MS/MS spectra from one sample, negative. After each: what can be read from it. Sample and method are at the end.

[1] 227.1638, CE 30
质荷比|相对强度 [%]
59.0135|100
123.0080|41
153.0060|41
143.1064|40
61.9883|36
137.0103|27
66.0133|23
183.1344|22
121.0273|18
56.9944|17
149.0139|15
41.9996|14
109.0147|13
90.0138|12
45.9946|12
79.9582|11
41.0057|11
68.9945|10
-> Tentative composition C13H23O3-. Much of the strong signal is not assigned to this ion. The spectrum may be mixed. Eluted at 0.1 min.

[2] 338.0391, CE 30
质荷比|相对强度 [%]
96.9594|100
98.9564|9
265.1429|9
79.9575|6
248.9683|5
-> Likely multiply charged ion. This ion alone may not settle the call. (p = 0.90) The spectrum may be mixed. Eluted at 0.3 min.

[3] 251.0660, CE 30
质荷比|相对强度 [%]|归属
65.9989|100|C3NO-
126.0195|31|C5H4NO3-
112.0401|5|C5H6NO2-
98.0234|2|
140.0351|2|
-> Tentative composition C11H11N2O5-. (p = 0.51). Eluted at 0.4 min.

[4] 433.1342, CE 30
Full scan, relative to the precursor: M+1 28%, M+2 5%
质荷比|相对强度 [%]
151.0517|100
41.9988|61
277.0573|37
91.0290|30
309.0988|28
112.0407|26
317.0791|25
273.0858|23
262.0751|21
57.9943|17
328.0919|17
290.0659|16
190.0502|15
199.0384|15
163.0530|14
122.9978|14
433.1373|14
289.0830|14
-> By mass alone: 112.0407 C5H6NO2-. Eluted at 0.5 min.

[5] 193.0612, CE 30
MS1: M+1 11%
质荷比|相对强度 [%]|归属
94.0295|100|C5H4NO- (C4H5NO2 lost)
80.9641|28|
57.9781|25|
121.0303|22|C7H5O2- (C2H4N2O lost)
65.9991|18|C3NO-
138.0239|14|
120.0122|13|
92.0210|12|
90.0315|12|
64.0181|11|C4H2N-
120.0345|10|
119.0234|10|
41.9991|10|CNO-
91.0343|6|
65.0249|5|CH5O3-
151.0267|4|
-> Tentative composition C9H9N2O3-. (p = 0.80). Eluted at 0.5 min.

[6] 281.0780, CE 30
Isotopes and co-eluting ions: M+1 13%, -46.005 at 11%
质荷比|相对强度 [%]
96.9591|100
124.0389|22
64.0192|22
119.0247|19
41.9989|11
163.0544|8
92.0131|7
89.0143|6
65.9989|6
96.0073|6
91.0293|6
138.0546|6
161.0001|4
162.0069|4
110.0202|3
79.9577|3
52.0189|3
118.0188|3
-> Tentative composition C12H13N2O6-. This ion alone may not settle the call. Eluted at 0.5 min.

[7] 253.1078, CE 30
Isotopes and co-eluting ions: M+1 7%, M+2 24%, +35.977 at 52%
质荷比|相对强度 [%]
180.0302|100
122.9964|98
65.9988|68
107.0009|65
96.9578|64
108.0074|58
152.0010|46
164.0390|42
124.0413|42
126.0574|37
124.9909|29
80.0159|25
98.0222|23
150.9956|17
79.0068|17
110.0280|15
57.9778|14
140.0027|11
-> No annotation. Eluted at 0.6 min.

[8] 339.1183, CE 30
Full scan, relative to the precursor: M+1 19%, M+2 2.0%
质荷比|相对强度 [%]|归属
124.0393|100|C6H6NO2-
156.0654|35|C7H10NO3-
112.0405|9|C5H6NO2-
96.0089|6|C4H2NO2-
110.0230|6|
126.0556|5|C6H8NO2-
80.9632|2|
-> Tentative composition C15H19N2O7-. (p = 0.51). Eluted at 0.6 min.

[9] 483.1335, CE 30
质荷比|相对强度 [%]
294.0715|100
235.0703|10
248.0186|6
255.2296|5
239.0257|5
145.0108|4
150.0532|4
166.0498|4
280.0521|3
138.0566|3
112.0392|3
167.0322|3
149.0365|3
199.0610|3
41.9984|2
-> Candidate ion formulas, none certain: C23H23N4O6S-, score 0.09. Eluted at 0.7 min.

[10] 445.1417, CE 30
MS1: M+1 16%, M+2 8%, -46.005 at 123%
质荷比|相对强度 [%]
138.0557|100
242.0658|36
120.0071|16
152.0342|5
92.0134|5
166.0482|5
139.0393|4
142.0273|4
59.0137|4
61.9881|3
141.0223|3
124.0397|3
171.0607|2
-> Precursor loses C8H13NO5 to 242.0658. Candidate ion formulas, none certain: C22H25N2O6S-, score 0.11. Eluted at 0.7 min.

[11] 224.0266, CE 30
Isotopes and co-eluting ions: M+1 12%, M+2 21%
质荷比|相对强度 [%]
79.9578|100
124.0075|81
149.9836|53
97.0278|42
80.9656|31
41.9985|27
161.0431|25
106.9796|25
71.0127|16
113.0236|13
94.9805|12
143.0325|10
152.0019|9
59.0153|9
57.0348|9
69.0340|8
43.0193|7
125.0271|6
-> By mass alone: 71.0127 C3H3O2-, 59.0153 C2H3O2-. Eluted at 0.8 min.

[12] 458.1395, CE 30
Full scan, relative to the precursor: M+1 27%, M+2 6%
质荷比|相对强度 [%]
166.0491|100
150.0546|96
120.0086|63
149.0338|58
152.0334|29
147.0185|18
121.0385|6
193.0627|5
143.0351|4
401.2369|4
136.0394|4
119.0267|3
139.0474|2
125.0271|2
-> Candidate ion formulas, none certain: C18H24N3O11-, score 0.39. Eluted at 0.8 min.

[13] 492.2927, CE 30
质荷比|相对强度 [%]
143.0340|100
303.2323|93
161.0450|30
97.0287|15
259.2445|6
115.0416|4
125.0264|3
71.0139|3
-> Candidate ion formulas, none certain: C27H42NO7-, score 0.27. Eluted at 0.8 min.

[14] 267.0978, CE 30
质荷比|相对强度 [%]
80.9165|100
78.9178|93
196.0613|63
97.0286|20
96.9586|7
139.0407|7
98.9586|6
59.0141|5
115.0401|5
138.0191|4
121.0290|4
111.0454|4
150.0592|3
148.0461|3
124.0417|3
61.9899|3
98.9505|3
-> By mass alone: 115.0401 C5H7O3-, 59.0141 C2H3O2-. The spectrum may be mixed. Eluted at 0.8 min.

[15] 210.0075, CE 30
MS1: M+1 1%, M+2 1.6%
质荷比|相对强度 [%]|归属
79.9577|100|
139.0384|45|
80.9168|44|
80.9648|36|HO3S-
146.0244|25|
41.9983|24|CNO-
149.9847|22|
149.9926|18|
102.0279|12|
78.0369|10|C2H8NS-
95.0535|9|
106.9763|8|
41.0039|6|C2HO-
86.9963|6|
78.9582|5|
106.9850|5|
138.0033|3|
94.9810|3|
-> The ion is C5H8NO6S-. A better scan would help confirm this. (p = 0.96). Eluted at 0.9 min.

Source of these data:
Acquired on: ABI Sciex 6600 TripleTOF
Preparation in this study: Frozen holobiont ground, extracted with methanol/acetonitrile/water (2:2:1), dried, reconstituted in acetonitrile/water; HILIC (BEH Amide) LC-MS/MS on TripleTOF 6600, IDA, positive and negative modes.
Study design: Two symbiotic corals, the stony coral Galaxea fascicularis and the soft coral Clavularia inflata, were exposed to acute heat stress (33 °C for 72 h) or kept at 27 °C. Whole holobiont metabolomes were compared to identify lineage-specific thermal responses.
Method: HILIC, negative mode
Run type: pooled QC
This injection: material: Holobiont; sample source: holobiont
Study: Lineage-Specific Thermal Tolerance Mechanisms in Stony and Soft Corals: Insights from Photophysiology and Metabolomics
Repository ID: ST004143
